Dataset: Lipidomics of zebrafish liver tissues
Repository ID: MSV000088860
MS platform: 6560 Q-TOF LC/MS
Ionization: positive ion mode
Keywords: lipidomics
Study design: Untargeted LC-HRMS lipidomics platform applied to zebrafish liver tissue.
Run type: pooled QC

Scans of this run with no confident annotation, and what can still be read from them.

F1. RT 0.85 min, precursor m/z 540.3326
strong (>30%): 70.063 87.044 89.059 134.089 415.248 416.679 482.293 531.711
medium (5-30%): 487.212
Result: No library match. Formula: undetermined. Small ions: 89.059 C4H9O2+, 87.044 C4H7O2+. Commonly read as 89.059 (polyethylene glycol unit), though other structures fit.

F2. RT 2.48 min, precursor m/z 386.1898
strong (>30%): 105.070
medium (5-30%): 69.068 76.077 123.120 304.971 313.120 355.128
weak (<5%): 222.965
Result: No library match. Tentative formulas, best first: C24H24N3O2+ (56% of fragment height). Small ions: 105.070 C8H9+, 76.077 C3H10NO+.

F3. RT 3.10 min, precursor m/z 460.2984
strong (>30%): 85.102 [C6H13+] 89.060 [C4H9O2+] 133.086 [C6H13O3+] 195.122 [C8H19O5+] 363.314
medium (5-30%): 83.087 90.064 96.080 99.114 177.112 [C8H17O4+] 191.141 212.133 319.280 364.311
Result: Likely CCCCCCCCCCCCOCCOCCOCCOCCOS(=O)(=O)O or a close isomer (C20H42O8S, [M+NH4]+). Likely class: Organic sulfuric acids and derivatives.
Ranked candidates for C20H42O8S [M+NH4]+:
- CCCCCCCCCCCCOCCOCCOCCOCCOS(=O)(=O)O 0.72
- other 0.28

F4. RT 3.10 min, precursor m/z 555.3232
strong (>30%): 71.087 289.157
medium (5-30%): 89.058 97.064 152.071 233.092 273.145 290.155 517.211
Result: The ion is C24H54NaO8P2+.

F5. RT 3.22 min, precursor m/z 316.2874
strong (>30%): 60.045 [C2H6NO+] 69.069 [C5H9+] 106.086 [C4H12NO2+] 119.085 [C9H11+] 129.068 137.133 [C10H17+]
medium (5-30%): 68.059 70.065 [C4H8N+] 97.064 [C6H9O+] 117.068 130.071 148.119 183.079 270.223
Result: The ion is C18H38NO3+.
Ranked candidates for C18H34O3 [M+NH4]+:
- FA 18:1+1O, CCCCCCCCC1OC1CCCCCCCC(=O)O 0.30
- other 0.70

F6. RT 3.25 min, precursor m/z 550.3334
strong (>30%): 86.096 [C5H12N+] 550.327 [C30H49NO6P+ (precursor)]
medium (5-30%): 105.069 [C8H9+] 120.088 250.984 298.346 [C20H44N+] 304.969 469.250 [C28H38O4P+ (C2H11NO2 lost)] 491.250
weak (<5%): 253.175 403.190 [C22H30NO4P+•]
Result: Tentative composition C30H49NO6P+. This ion alone may not settle the call.

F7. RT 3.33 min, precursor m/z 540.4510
strong (>30%): 73.063 89.060 104.107 481.233
medium (5-30%): 71.086 [C5H11+] 86.096 98.059 133.085 146.981 267.999 282.046 294.928 346.332 [C20H44NO3+] 482.234
Result: Tentative composition C28H62NO8+. A better scan would help confirm this.

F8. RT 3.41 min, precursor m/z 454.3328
strong (>30%): 104.106 [C5H14NO+] 184.072 [C5H15NO4P+]
medium (5-30%): 89.058 131.070 [C6H11O3+] 193.160
weak (<5%): 85.103 95.086 116.054 122.050 133.087 135.076 173.133 225.111
Result: A weak lead: LPC O-14:0, C22H48NO6P, [M+H]+.

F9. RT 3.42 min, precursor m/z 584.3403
strong (>30%): 104.107 [C5H14NO+] 162.959 461.201 525.259 [C25H43NaO8P+ (C3H9N lost)]
medium (5-30%): 89.058 90.061 91.054 [C7H7+] 119.085 [C9H11+] 133.087 146.983 149.060 [C9H9O2+] 166.086 [C9H12NO2+] 371.227 421.213 [C21H35NaO5P+]
Result: Tentative composition C28H52NNaO8P+. This ion alone may not settle the call.

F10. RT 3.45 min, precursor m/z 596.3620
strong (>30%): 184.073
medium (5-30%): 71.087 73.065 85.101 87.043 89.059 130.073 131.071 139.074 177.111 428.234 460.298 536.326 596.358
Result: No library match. Formula: undetermined. Small ions: 131.071 C6H11O3+, 89.059 C4H9O2+, 87.043 C4H7O2+, 85.101 C6H13+.

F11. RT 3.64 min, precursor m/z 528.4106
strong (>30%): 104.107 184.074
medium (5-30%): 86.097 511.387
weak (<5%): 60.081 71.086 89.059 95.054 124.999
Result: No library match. Formula: undetermined. Small ions: 104.107 C5H14NO+, 86.097 C5H12N+. Commonly read as 104.107 (choline), though other structures fit.

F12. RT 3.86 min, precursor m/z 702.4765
strong (>30%): 184.072 [C5H15NO4P+] 702.472 [C37H69NO9P+ (precursor)]
medium (5-30%): 89.059 98.098 124.998 133.084 185.073 253.254 284.118 348.199 503.303 [C25H46NO7P+•] 561.379 583.275
weak (<5%): 519.359
Result: Ion C37H69NO9P+, likely [M+H-H2O]+ of C37H70NO10P; structure open. Likely class: Glycerophospholipids.

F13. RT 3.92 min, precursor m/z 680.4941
strong (>30%): 184.073 [C5H15NO4P+] 680.484 [C35H71NO9P+ (precursor)]
medium (5-30%): 86.097 [C5H12N+] 232.107 325.161 505.333 663.231
weak (<5%): 185.100 599.503 663.458 [C35H68O9P+ (NH3 lost)]
Result: A weak lead: PC O-27:1;O2, C35H71NO9P, [M]+.

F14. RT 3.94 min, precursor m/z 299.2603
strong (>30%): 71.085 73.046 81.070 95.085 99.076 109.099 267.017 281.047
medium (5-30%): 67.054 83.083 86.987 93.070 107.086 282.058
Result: Ion C18H35O3+, likely [M+H]+ of C18H34O3; structure open.

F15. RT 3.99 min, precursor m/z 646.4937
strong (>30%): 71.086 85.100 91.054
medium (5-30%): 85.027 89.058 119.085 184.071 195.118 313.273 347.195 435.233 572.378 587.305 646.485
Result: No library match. Formula: undetermined. Small ions: 119.085 C9H11+, 91.054 C7H7+, 85.100 C6H13+, 71.086 C5H11+. Commonly read as 91.054 (benzyl or tropylium), though other structures fit.
